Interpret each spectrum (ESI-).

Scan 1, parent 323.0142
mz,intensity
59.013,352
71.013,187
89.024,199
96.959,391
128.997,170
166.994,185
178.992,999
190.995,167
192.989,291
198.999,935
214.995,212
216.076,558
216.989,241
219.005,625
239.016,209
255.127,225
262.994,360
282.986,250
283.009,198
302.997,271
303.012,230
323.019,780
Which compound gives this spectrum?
No formula scored well. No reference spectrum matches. The spectrum may be mixed. Observed at 5.7 min. CE 40.

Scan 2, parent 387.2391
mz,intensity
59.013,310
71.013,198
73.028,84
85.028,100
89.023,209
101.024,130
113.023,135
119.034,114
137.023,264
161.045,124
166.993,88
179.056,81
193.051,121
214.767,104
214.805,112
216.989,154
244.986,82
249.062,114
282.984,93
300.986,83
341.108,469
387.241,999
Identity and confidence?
No formula scored well. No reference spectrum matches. The spectrum may be mixed. Observed at 5.7 min. CE 40.

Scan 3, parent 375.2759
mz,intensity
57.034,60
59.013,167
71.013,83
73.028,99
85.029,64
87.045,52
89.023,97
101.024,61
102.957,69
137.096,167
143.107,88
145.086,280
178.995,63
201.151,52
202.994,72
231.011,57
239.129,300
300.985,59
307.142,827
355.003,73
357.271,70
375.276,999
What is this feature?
No formula scored well. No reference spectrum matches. The spectrum may be mixed. Observed at 5.7 min. CE 40.

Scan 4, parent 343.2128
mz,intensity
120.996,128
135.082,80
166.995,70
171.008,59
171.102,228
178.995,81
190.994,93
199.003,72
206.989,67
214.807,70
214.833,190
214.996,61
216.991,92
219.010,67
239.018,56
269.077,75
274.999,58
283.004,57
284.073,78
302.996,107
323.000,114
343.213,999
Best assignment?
Possibly a dimer of the ion at 171.102. No formula scored well. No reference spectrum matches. The spectrum may be mixed. Observed at 5.7 min. CE 40.

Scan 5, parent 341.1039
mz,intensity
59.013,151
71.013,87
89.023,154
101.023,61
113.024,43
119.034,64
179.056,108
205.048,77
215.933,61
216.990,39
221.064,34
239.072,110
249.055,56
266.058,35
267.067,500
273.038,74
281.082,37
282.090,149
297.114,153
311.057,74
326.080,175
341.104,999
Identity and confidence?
No formula scored well. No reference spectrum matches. The spectrum may be mixed. Observed at 5.7 min. CE 40.

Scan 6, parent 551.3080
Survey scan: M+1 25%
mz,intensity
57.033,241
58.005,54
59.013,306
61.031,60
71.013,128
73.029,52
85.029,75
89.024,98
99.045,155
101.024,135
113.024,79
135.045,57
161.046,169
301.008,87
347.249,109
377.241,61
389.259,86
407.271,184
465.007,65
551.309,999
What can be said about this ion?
No formula scored well. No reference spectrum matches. Observed at 5.7 min. CE 40.

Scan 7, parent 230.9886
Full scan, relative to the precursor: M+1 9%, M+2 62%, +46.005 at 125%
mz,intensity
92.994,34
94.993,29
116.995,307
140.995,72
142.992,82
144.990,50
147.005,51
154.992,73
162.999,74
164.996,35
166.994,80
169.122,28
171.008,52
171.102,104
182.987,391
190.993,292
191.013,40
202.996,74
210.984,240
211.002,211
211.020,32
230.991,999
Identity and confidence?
No formula scored well. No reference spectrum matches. Observed at 5.7 min. CE 40.

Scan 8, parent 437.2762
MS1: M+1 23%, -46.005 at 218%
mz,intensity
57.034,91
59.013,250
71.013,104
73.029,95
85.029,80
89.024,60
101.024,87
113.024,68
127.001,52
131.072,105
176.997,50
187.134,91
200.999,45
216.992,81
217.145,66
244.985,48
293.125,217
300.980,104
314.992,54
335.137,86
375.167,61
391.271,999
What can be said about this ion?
No formula scored well. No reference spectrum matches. Observed at 5.7 min. CE 40.

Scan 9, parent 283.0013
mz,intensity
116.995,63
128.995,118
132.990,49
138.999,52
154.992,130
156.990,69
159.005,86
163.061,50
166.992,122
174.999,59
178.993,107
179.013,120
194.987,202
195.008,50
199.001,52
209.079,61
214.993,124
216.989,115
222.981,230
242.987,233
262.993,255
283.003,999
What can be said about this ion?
Precursor loses HF to 262.993. No formula scored well. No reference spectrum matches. The spectrum may be mixed. Observed at 5.7 min. CE 40.

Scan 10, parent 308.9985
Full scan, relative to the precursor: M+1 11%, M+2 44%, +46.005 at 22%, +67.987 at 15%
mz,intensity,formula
59.013,82,C2H3O2-
96.960,84,
128.996,75,
145.088,65,
147.093,69,
152.997,72,
154.994,81,
156.992,91,
176.997,105,
180.992,75,
200.997,161,
204.989,999,
221.006,67,
224.996,451,
228.994,86,
240.988,198,
241.016,106,
245.006,90,
248.999,92,
268.989,167,
288.996,200,
308.999,601,precursor
What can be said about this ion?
Best ion formula, uncertain: C12H3F6O3-. This scan alone may not settle the call. Observed at 5.7 min. CE 40.

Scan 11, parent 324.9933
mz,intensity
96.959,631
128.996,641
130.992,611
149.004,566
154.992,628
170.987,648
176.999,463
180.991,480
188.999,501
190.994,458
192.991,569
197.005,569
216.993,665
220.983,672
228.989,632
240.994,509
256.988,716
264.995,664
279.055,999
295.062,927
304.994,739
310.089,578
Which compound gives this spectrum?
Reads as metal adduct ion. The spectrum may be mixed. Observed at 5.7 min. CE 40.

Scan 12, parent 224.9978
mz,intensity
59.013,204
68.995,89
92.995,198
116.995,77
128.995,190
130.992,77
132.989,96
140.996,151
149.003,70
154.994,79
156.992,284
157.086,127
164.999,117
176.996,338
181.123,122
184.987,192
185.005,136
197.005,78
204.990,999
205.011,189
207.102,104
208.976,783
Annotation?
Precursor loses HF to 204.990. No formula scored well. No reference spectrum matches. The spectrum may be mixed. Observed at 5.7 min. CE 40.

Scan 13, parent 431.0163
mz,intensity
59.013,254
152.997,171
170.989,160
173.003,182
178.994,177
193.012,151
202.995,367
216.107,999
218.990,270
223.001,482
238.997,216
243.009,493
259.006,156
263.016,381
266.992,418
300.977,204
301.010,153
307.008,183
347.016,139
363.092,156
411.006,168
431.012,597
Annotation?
No formula scored well. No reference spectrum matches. The spectrum may be mixed. Observed at 5.7 min. CE 40.

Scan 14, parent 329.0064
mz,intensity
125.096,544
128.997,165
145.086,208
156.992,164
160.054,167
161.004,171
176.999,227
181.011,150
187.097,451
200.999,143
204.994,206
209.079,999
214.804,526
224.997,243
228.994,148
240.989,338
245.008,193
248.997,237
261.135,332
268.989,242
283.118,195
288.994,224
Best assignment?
No formula scored well. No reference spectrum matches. The spectrum may be mixed. Observed at 5.7 min. CE 40.

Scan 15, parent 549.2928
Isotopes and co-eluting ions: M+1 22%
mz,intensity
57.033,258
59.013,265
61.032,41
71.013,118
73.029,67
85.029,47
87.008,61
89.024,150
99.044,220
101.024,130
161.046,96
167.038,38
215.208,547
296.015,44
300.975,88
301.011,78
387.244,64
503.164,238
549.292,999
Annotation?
No formula scored well. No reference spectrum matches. Observed at 5.7 min. CE 40.

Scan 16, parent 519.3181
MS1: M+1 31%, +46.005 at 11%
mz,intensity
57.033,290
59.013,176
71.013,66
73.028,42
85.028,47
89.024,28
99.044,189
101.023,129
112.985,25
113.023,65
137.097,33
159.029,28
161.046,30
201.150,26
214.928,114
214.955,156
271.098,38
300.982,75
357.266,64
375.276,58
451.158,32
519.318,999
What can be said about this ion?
No formula scored well. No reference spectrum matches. Observed at 5.7 min. CE 40.

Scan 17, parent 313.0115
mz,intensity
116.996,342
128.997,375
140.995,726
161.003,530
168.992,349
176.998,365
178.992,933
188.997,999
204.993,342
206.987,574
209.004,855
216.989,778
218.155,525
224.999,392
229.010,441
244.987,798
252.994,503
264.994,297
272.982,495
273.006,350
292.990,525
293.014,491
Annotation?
Reads as metal adduct ion. The spectrum may be mixed. Observed at 5.7 min. CE 40.

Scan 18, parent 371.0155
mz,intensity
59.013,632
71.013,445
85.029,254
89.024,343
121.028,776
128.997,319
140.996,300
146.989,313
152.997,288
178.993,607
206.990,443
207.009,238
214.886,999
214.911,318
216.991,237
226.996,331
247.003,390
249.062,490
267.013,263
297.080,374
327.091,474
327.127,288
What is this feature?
No formula scored well. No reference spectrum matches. The spectrum may be mixed. Observed at 5.7 min. CE 40.

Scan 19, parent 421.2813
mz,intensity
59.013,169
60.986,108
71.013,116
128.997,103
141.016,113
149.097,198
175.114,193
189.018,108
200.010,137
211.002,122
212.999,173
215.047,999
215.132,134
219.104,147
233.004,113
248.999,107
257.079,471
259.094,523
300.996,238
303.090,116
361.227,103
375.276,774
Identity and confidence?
Best ion formula, uncertain: C21H41O8-. This ion alone may not settle the call. The spectrum may be mixed. Observed at 5.7 min. CE 40.

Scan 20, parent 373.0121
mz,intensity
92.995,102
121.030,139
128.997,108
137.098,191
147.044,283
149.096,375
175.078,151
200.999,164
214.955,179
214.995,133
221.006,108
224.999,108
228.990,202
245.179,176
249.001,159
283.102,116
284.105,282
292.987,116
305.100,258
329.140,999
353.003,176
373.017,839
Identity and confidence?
No formula scored well. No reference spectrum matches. The spectrum may be mixed. Observed at 5.7 min. CE 40.

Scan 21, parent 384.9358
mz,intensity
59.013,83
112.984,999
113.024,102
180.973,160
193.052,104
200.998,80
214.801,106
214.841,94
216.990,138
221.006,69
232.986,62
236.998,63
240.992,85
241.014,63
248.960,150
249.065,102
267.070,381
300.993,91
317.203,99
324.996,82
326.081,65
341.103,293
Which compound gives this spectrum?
No formula scored well. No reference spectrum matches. The spectrum may be mixed. Observed at 5.7 min. CE 40.

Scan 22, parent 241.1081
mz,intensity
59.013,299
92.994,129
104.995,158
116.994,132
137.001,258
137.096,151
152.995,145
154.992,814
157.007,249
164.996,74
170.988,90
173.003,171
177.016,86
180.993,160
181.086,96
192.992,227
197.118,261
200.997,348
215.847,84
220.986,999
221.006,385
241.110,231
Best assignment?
No formula scored well. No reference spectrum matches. The spectrum may be mixed. Observed at 5.7 min. CE 40.

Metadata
Organism: Triticum aestivum
Mass spectrometer: Thermo Q Exactive HF-X Orbitrap
Preparation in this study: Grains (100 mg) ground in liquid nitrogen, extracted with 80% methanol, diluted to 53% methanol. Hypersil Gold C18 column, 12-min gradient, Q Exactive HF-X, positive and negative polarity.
Material: grain
Extract: 80% methanol
Strain: Zhengmai 7698
Method: negative polarity, C18
Sample: sample source: wheat grains
Title: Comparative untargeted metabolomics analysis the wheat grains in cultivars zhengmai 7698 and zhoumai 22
